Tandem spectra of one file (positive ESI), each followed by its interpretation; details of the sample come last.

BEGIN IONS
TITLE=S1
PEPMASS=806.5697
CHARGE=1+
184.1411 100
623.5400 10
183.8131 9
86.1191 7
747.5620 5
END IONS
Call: Ion formula probably C46H81NO8P+. Much of the strong signal is not assigned to this ion. Elutes at 41.7 min.

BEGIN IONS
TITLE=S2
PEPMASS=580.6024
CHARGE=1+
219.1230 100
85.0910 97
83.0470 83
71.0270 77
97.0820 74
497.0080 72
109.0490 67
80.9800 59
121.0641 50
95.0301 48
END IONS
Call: Not annotated. Elutes at 41.7 min.

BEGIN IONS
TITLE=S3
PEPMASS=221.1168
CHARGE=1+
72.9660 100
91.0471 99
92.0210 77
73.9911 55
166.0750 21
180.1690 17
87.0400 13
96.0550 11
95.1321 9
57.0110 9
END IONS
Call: Ion formula probably C13H17O3+. This scan alone may not settle the call. Much of the strong signal is not assigned to this ion. Elutes at 41.7 min.

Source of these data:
Species: Homo sapiens
Instrument: Orbitrap Eclipse
Material: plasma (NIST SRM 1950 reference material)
Method: MS/MS in quadrupole linear ion trap
Data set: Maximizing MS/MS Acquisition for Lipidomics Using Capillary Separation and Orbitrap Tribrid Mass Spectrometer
Tags: lipidomics, nanoLC, tribrid instrument
